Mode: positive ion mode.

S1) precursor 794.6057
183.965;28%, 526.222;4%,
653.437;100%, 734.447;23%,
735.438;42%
Ion formula probably C46H85NO7P+. This scan alone may not settle the call. Retention 1295 s.

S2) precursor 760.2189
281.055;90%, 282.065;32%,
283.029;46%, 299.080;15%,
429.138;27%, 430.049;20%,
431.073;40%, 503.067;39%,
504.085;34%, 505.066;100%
Reads as siloxane background ion. This scan alone may not settle the call. Retention 1362 s.

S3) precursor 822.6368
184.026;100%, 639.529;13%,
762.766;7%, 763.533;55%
Ion formula probably C48H89NO7P+. This scan alone may not settle the call. Some main peaks are unassigned, so the spectrum may be mixed. Retention 1299 s.

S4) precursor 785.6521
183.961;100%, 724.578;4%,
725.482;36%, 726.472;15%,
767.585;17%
Ion formula probably C45H90N2O6P+. This scan alone may not settle the call. Some main peaks are unassigned, so the spectrum may be mixed. Retention 1352 s.

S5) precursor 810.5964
146.982;100% [C2H5NaO4P+], 184.073;37%,
467.254;6% [C23H41NaO6P+], 605.551;54% [C39H73O4+],
626.575;5%, 627.531;67%,
751.524;22% [C41H77NaO8P+], 810.598;8% [C44H86NNaO8P+ precursor]
Composition C44H86NNaO8P+; not identified further. This scan alone may not settle the call. Retention 1316 s.

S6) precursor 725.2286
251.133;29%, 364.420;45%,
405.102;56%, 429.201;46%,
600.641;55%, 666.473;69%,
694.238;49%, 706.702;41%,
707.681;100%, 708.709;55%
Ion formula probably C33H41O18+. This scan alone may not settle the call. Some main peaks are unassigned, so the spectrum may be mixed. Retention 1292 s.

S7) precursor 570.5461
95.085;24% [C7H11+], 97.101;5% [C7H13+],
109.101;15% [C8H13+], 121.101;11% [C9H13+],
123.117;8% [C9H15+], 135.117;12% [C10H15+],
225.221;14% [C15H29O+], 254.286;7%,
272.296;15%, 570.547;100% [C35H72NO4+ precursor]
Ion formula probably C35H72NO4+. This scan alone may not settle the call. Retention 1356 s.

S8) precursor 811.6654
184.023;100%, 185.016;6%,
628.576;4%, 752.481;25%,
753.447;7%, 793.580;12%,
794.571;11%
Ion formula probably C47H92N2O6P+. This scan alone may not settle the call. Retention 1327 s.

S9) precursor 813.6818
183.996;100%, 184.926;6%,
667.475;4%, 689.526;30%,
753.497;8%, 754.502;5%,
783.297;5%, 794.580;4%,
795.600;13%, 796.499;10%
Ion formula probably C47H94N2O6P+. This scan alone may not settle the call. Retention 1370 s.

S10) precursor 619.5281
95.085;19% [C7H11+], 97.101;12% [C7H13+],
109.101;16% [C8H13+], 121.101;11% [C9H13+],
123.117;11% [C9H15+], 135.117;12% [C10H15+],
527.483;56% [C36H63O2+], 545.493;53% [C36H65O3+],
601.519;44% [C39H69O4+], 619.529;100% [C39H71O5+ precursor]
C39H71O5+; most likely C39H70O5 as [M+H]+. No structure assigned. Retention 1345 s.

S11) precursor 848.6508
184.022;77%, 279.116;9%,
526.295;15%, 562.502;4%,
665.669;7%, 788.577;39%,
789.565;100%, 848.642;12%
Ion formula probably C50H91NO7P+. This scan alone may not settle the call. Retention 1365 s.

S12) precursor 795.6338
146.982;13% [C2H5NaO4P+], 612.569;100%,
736.561;47% [C41H80NNaO6P+], 795.635;4% [C44H89N2NaO6P+ precursor]
C44H89N2NaO6P+; most likely C44H89N2O6P as [M+Na]+. No structure assigned. Likely class: Sphingolipids. Retention 1363 s.

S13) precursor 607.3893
439.203;23% [C26H32O4P+], 495.266;100% [C30H40O4P+],
551.329;28% [C34H48O4P+]
C38H56O4P+; most likely C38H55O4P as [M+H]+. No structure assigned. Retention 1263 s.
Chance of each structure for C38H55O4P [M+H]+: CC(C)(C)c1ccc(OP(=O)(Oc2ccc(C(C)(C)C)cc2C(C)(C)C)Oc2ccc(C(C)(C)C)cc2C(C)(C)C)cc1 (in silico), p=16%; (2-tert-butylphenyl) bis(2,4-ditert-butylphenyl) phosphate, CC(C)(C)c1ccc(OP(=O)(Oc2ccccc2C(C)(C)C)Oc2ccc(C(C)(C)C)cc2C(C)(C)C)c(C(C)(C)C)c1, p=4%; none of these, p=80%

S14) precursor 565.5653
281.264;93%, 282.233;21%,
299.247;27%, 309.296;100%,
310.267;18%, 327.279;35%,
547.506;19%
Composition C36H73N2O2+; not identified further. This scan alone may not settle the call. Some main peaks are unassigned, so the spectrum may be mixed. Retention 1368 s.

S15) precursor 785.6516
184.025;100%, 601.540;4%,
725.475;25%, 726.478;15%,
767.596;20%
Ion formula probably C45H90N2O6P+. Retention 1316 s.

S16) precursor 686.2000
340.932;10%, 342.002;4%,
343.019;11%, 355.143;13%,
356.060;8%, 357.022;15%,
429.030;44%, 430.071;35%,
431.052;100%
Reads as siloxane background ion. This scan alone may not settle the call. Retention 1296 s.

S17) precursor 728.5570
337.277;22% [C24H35N+•], 390.306;4%,
392.293;100%, 710.527;11% [C41H75O7P+•]
C41H79NO7P+; most likely C41H78NO7P as [M+H]+. No structure assigned. This scan alone may not settle the call. Retention 1321 s.

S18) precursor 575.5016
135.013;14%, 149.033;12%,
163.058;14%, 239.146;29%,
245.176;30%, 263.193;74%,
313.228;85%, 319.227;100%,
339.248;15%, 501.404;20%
Composition C37H67O4+; not identified further. This scan alone may not settle the call. Some main peaks are unassigned, so the spectrum may be mixed. Retention 1336 s.

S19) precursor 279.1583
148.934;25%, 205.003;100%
Ion formula probably C16H23O4+. Some main peaks are unassigned, so the spectrum may be mixed. Retention 1344 s.

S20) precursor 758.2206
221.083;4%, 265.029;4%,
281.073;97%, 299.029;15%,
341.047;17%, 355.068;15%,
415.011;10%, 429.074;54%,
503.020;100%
Reads as siloxane background ion. This scan alone may not settle the call. Retention 1353 s.

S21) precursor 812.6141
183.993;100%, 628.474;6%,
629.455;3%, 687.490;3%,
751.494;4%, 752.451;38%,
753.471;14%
Ion formula probably C46H87NO8P+. This scan alone may not settle the call. Retention 1312 s.

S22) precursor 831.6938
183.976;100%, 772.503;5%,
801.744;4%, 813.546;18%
Ion formula probably C47H96N2O7P+. This scan alone may not settle the call. Retention 1354 s.

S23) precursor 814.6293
184.000;100% [C3H7NO6P+], 185.007;16%,
185.996;5%, 630.530;4%,
753.532;4%, 754.478;28%,
755.477;6%, 795.692;8%,
796.653;6%
C46H89NO8P+; most likely C46H88NO8P as [M+H]+. No structure assigned. This scan alone may not settle the call. Retention 1325 s.

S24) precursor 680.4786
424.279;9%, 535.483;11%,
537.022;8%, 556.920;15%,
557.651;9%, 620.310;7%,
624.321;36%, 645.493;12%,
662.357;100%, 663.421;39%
Ion formula probably C42H67NO4P+. Another ion of the same compound would help confirm this. Some main peaks are unassigned, so the spectrum may be mixed. Retention 1265 s.

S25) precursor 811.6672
183.992;100% [C7H5O4P+•], 751.509;21%,
752.481;10%, 793.590;19%
Tentatively the lipid SM 42:3;O2 (C47H91N2O6P, [M+H]+). This scan alone may not settle the call. Retention 1351 s.

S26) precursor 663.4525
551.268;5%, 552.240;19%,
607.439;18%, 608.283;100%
Composition C42H64O4P+; not identified further. This scan alone may not settle the call. Some main peaks are unassigned, so the spectrum may be mixed. Retention 1269 s.

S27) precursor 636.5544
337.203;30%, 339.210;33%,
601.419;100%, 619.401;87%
Ion formula probably C39H74NO5+. This scan alone may not settle the call. Some main peaks are unassigned, so the spectrum may be mixed. Retention 1341 s.

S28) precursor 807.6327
146.982;11% [C2H5NaO4P+], 624.569;100%,
748.562;40% [C42H80NNaO6P+], 807.635;4% [C45H89N2NaO6P+ precursor]
Tentatively the lipid SM 40:2;O2 (C45H89N2O6P, [M+Na]+). Retention 1334 s.

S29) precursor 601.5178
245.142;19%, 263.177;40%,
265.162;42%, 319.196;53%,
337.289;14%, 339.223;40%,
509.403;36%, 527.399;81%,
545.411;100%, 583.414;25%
Ion formula probably C39H69O4+. This scan alone may not settle the call. Some main peaks are unassigned, so the spectrum may be mixed. Retention 1342 s.

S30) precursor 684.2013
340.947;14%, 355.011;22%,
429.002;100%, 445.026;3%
Reads as siloxane background ion. This scan alone may not settle the call. Retention 1288 s.

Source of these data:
Acquired on: LTQ Velos ETD
This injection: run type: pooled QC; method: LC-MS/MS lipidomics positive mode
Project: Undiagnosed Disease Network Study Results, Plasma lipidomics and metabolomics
